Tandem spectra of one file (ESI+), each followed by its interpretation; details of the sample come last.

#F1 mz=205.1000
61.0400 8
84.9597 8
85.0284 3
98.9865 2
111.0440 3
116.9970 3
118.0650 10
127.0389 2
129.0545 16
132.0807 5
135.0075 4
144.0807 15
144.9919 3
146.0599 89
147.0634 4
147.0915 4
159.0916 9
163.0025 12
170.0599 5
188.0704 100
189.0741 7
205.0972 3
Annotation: No formula scored well. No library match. Observed at 0.8 min.

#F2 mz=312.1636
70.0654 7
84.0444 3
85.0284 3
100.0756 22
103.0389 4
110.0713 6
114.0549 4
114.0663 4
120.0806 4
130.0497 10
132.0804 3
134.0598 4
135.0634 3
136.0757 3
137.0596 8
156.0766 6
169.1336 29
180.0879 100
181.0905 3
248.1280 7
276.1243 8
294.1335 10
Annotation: Small ions: 156.0766 C6H10N3O2+, 130.0497 C5H8NO3+, 110.0713 C5H8N3+, 100.0756 C5H10NO+, 70.0654 C4H8N+. No formula scored well. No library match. Observed at 0.8 min.

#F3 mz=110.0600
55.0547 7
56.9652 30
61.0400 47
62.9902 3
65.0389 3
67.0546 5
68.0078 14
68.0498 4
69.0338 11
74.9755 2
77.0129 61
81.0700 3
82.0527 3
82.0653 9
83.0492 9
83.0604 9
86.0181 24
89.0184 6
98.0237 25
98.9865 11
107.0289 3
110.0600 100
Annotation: Tentative composition C6H8NO+. Much of the strong signal is not assigned to this ion. Observed at 0.8 min.

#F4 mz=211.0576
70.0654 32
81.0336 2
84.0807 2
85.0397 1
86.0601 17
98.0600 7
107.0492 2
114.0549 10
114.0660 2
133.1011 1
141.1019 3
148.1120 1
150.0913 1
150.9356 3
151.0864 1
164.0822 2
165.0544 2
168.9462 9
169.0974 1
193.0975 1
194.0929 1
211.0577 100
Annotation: Small ions: 114.0660 C4H8N3O+, 81.0336 C5H5O+. Tentative formulas, best first: C6H15N2O2S2+ 0.15. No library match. Observed at 0.8 min.

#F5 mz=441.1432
85.0284 11 C4H5O2+
92.0494 12 C6H6N+
94.0651 28 C6H8N+
108.0443 50 C6H6NO+
120.0808 10 C8H10N+
124.0392 10 C6H6NO2+
124.0869 57 C6H10N3+ (piece *Nc1nc(C)cc(C)n1)
132.0654 22 C5H10NO3+
146.0599 11 C9H8NO+
156.0113 20 C6H6NO2S+
188.0705 41 C11H10NO2+
198.0911 12
204.0438 96
205.0973 12 C11H13N2O2+
211.0575 13 C14H11S+
253.1158 19
254.1012 14
264.1223 21 C14H18NO4+
279.0905 24 C12H15N4O2S+ (piece *Nc1ccc(S(=O)(=O)Nc2nc(C)cc(C)n2)cc1)
357.1444 38
405.1659 38
441.1434 100 precursor
Annotation: [M+H]+ of C18H24N4O7S, probably Cc1cc(C)nc(NS(=O)(=O)c2ccc(NC3OC(CO)C(O)C(O)C3O)cc2)n1. Likely class: Benzene and substituted derivatives. Observed at 0.8 min.
Chance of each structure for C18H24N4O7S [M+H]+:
- Cc1cc(C)nc(NS(=O)(=O)c2ccc(NC3OC(CO)C(O)C(O)C3O)cc2)n1: 0.73
- none of these: 0.27

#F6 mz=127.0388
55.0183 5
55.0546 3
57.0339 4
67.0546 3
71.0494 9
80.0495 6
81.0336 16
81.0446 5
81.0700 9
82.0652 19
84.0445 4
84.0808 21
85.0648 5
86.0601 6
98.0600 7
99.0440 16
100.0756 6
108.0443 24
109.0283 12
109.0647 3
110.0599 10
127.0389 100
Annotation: Mass differences fit H2O to 109.0283, CO to 99.0440, CH2O2 to 81.0336. Small ions: 109.0283 C6H5O2+, 99.0440 C5H7O2+, 81.0446 C4H5N2+, 81.0336 C5H5O+, 71.0494 C4H7O+, 67.0546 C5H7+, 57.0339 C3H5O+, 55.0546 C4H7+, 55.0183 C3H3O+. No formula scored well. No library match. Observed at 0.8 min.

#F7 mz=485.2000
83.0604 4
84.0444 11 C4H6NO+
107.0491 8 C7H7O+
120.0803 7 C8H10N+
129.0658 13 C5H9N2O2+
130.0499 100 C5H8NO3+
132.0653 3
144.0805 3
146.0600 17 C9H8NO+
147.0762 11 C5H11N2O3+
152.0705 14 C8H10NO2+
159.0914 3
166.0866 4 C9H12NO2+
188.0705 84 C11H10NO2+
189.0737 4
205.0973 19 C11H13N2O2+
235.1073 8 C12H15N2O3+
263.0994 6 C8H15N4O6+
264.0851 6
281.1127 30 C13H17N2O5+
Annotation: Ion C24H29N4O7+, likely [M+H]+ of C24H28N4O7; structure open. Observed at 0.8 min.

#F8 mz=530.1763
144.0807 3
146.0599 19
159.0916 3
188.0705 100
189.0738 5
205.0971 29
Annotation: Tentative formulas, best first: C25H28N3O10+ 0.08. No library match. Observed at 0.8 min.

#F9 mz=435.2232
57.0704 4 C4H9+
83.0603 8 C4H7N2+
84.0446 8 C4H6NO+
85.0649 4 C5H9O+
86.0965 12 C5H12N+
101.0711 5 C4H9N2O+
102.0912 6 C5H12NO+
114.0662 6 C4H8N3O+
129.0658 43 C5H9N2O2+
130.0498 76 C5H8NO3+
132.1021 8 C6H14NO2+
146.0600 21 C9H8NO+
147.0762 40 C5H11N2O3+
188.0705 100 C11H10NO2+
189.0742 11
201.1233 16 C9H17N2O3+
205.0972 20 C11H13N2O2+
213.1240 7 C10H17N2O3+
214.1071 12 C10H16NO4+
231.1338 35 C10H19N2O4+
247.1285 18 C10H19N2O5+
259.1151 9
Annotation: Tentative composition C21H31N4O6+. Observed at 0.8 min.

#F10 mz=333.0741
56.0499 4
60.0812 3
84.0443 4
85.0285 8 C4H5O2+
86.0963 3
90.0549 11 C3H8NO2+
100.0394 4 C4H6NO2+
111.0440 5 C6H7O2+
114.0661 10
129.0547 8 C6H9O3+
141.0116 80 C5H5N2OS+
149.0597 5 C9H9O2+
167.0814 26 C8H11N2O2+
168.0849 4
169.0066 100 C6H5N2O2S+
171.0650 4 C8H11O4+
186.0209 3
201.0327 58 C7H9N2O3S+
213.0755 10 C10H13O5+
215.0844 4
273.0164 11 C9H9N2O6S+ loss of C3H8O
275.1095 3
Annotation: Tentatively COC(=O)Cc1cn(C2OC(CO)C(O)C2O)c(=S)[nH]c1=O or a related isomer (C12H16N2O7S, [M+H]+). Likely class: Pyrimidine nucleosides. Observed at 0.8 min.
Chance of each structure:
- COC(=O)Cc1cn(C2OC(CO)C(O)C2O)c(=S)[nH]c1=O as [M+H]+: 0.38
- COC(=O)Cc1cn(C2OC(CO)C(O)C2O)c(=O)[nH]c1=S as [M+H]+: 0.07
- COC(=O)CSc1[nH]c(=O)cc[n+]1C1OC(CO)C(O)C1O as [M+H]+: 0.04
- none of these: 0.51

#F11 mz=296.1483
60.0812 12 C3H10N+
61.0400 2
85.0285 100 C4H5O2+
100.0756 26 C5H10NO+
107.0491 10 C7H7O+
144.1019 3
169.1335 14
170.1371 3
179.0702 3
237.0756 8 C12H13O5+ loss of C3H9N
296.1479 33 precursor
Annotation: Ion C15H22NO5+, likely [M+H]+ of C15H21NO5; structure open. Observed at 0.8 min.
Chance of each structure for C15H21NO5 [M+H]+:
- 4-hydroxyphenylacetoylcarnitine, C[N+](C)(C)CC(CC(=O)[O-])OC(=O)Cc1ccc(O)cc1: 0.26
- none of these: 0.74

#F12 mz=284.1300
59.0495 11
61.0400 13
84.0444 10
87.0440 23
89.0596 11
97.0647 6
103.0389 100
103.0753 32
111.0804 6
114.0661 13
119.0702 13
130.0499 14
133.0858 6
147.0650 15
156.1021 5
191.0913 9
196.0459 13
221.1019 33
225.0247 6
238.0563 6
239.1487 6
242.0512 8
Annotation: Small ions: 156.1021 C8H14NO2+, 133.0858 C6H13O3+, 130.0499 C5H8NO3+, 119.0702 C5H11O3+, 111.0804 C7H11O+, 103.0753 C5H11O2+, 103.0389 C4H7O3+, 97.0647 C6H9O+, 89.0596 C4H9O2+, 87.0440 C4H7O2+, 84.0444 C4H6NO+, 59.0495 C3H7O+. No formula scored well. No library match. Observed at 0.8 min.

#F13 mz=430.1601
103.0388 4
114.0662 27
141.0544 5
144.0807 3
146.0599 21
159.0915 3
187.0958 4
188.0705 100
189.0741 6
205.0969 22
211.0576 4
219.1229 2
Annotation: Tentative formulas, best first: C21H24N3O7+ 0.87. If right, neutral C21H23N3O7, [M+H]+. If C21H24N3O7+: fragments: 205.0969 C11H13N2O2+, 188.0705 C11H10NO2+, 146.0599 C9H8NO+, 141.0544 C7H9O3+, 114.0662 C4H8N3O+. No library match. Observed at 0.9 min.

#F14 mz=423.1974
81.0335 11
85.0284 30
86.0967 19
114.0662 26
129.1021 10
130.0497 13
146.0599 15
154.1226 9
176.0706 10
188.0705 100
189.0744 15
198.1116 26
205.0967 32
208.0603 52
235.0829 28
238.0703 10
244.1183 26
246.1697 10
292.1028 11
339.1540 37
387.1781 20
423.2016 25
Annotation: Mass differences fit 2 H2O to 387.1781. Small ions: 154.1226 C9H16NO+, 130.0497 C5H8NO3+, 129.1021 C6H13N2O+, 114.0662 C4H8N3O+, 86.0967 C5H12N+, 85.0284 C4H5O2+, 81.0335 C5H5O+. Often a marker: 86.0967 (leucine or isoleucine immonium); isomers are possible. Tentative formulas, best first: C18H27N6O6+ 0.26. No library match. Observed at 0.9 min.

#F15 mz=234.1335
61.0400 71
71.0493 16 C4H7O+
79.0544 10 C6H7+
84.0810 17
85.0285 22 C4H5O2+
93.0698 23 C7H9+
103.0212 22
111.0804 17 C7H11O+
122.0270 100
130.0863 14
135.0804 11 C9H11O+ loss of CH9NO4
137.0592 20 C8H9O2+ loss of C2H11NO3
139.0755 29 C8H11O2+ loss of C2H9NO3
142.0683 10
153.0910 11 C9H13O2+ loss of CH7NO3
155.0704 24 C8H11O3+ loss of C2H9NO2
157.0859 53 C8H13O3+ loss of C2H7NO2
163.0756 11 C10H11O2+ loss of H9NO3
164.0376 38
170.0808 13 C8H12NO3+ loss of C2H8O2
188.0740 47
216.1228 10 C10H18NO4+ loss of H2O
Annotation: Ion C10H20NO5+, likely [M+NH4]+ of C10H16O5; structure open. A better scan would help confirm this. Observed at 0.9 min.

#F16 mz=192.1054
57.0703 7 C4H9+
75.0265 10 C3H7S+
90.0371 2
108.0477 5 C3H10NOS+ loss of C5H8O
128.1069 100 C7H14NO+ loss of CH4OS
129.1104 4
133.0647 3
144.0656 5
146.0600 3
150.0914 31
Annotation: Tentative composition C8H18NO2S+. Observed at 0.9 min.

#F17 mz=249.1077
61.0400 89
62.0603 4
69.0338 4
76.0218 6
84.0444 4
107.0490 5 C7H7O+
111.0440 15 C6H7O2+
118.0320 7
119.0161 3
129.0545 100 C6H9O3+
130.0499 8 C5H8NO3+
135.0439 11 C8H7O2+
137.0598 5 C8H9O2+
144.0479 8
146.0271 4
147.0249 4
153.0545 6 C8H9O3+ loss of CH8N2O3
162.0584 4
171.0652 27 C8H11O4+ loss of CH6N2O2
189.0756 17 C8H13O5+ loss of CH4N2O
191.0369 4
204.0689 6
Annotation: Ion C9H17N2O6+, likely [M+H]+ of C9H16N2O6; structure open. Observed at 0.9 min.

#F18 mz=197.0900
61.0400 7
70.0654 4 C4H8N+
84.0808 12 C5H10N+
85.0286 4 C4H5O2+
95.0855 5 C7H11+
109.0760 17 C6H9N2+ loss of C3H4O3
111.0441 5 C6H7O2+ loss of C3H6N2O
121.0284 100 C7H5O2+ loss of C2H8N2O
122.0315 16
122.0835 5
123.0816 5
123.0913 9 C7H11N2+ loss of C2H2O3
130.0863 7 C6H12NO2+ loss of C3HNO
133.0756 7 C8H9N2+ loss of CH2O2 + H2O
134.0964 42
136.0756 5 C8H10NO+ loss of CH3NO2
137.0598 5 C8H9O2+ loss of CH4N2O
151.0864 72 C8H11N2O+ loss of CH2O2
152.1072 5
161.0713 4 C9H9N2O+ loss of 2 H2O
179.0816 14 C9H11N2O2+ loss of H2O
197.0924 49 precursor
Annotation: Ion C9H13N2O3+, likely [M+H]+ of C9H12N2O3; structure open. Observed at 0.9 min.

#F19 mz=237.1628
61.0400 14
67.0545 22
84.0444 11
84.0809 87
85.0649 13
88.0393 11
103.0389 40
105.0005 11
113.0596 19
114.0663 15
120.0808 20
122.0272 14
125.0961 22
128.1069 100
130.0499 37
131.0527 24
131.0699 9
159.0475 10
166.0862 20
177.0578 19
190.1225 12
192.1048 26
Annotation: Mass differences fit C2H7N to 192.1048. Small ions: 67.0545 C5H7+. No formula scored well. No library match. Observed at 0.9 min.

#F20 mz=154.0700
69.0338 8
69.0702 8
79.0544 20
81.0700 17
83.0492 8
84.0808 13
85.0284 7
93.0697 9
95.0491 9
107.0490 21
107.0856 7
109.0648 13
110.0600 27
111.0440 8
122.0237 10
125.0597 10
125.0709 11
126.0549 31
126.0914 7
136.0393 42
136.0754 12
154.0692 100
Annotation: Small ions: 107.0856 C8H11+, 93.0697 C7H9+, 84.0808 C5H10N+, 81.0700 C6H9+, 79.0544 C6H7+, 69.0702 C5H9+. Often a marker: 84.0808 (lysine or pipecolate immonium); isomers are possible. No formula scored well. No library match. Observed at 0.9 min.

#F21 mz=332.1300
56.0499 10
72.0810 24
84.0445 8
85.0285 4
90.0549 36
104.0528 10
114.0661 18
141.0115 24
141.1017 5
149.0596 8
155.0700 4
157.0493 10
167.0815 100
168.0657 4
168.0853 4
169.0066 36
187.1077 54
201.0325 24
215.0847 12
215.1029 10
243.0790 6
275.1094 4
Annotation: Small ions: 114.0661 C4H8N3O+, 90.0549 C3H8NO2+, 84.0445 C4H6NO+, 72.0810 C4H10N+, 56.0499 C3H6N+. No formula scored well. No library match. Observed at 0.9 min.

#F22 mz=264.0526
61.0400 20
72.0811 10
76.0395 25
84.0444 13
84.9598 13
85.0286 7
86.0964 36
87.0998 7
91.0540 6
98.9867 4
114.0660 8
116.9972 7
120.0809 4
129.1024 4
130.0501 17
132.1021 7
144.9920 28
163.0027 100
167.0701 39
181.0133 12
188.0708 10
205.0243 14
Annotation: Small ions: 130.0501 C5H8NO3+, 91.0540 C7H7+, 86.0964 C5H12N+, 85.0286 C4H5O2+, 84.0444 C4H6NO+, 76.0395 C2H6NO2+, 72.0811 C4H10N+. Often a marker: 86.0964 (leucine or isoleucine immonium); isomers are possible. Tentative formulas, best first: C9H14NO6S+ 0.24. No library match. Observed at 0.9 min.

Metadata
Sample origin: Homo sapiens
MS platform: Q Exactive
Preparation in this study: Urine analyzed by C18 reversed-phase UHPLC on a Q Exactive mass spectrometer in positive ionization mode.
Sample metadata: method: C18 RP-UHPLC positive mode, Q Exactive; clinical group: type 1 diabetes; material: urine
Study: SEED Grants - - Urine
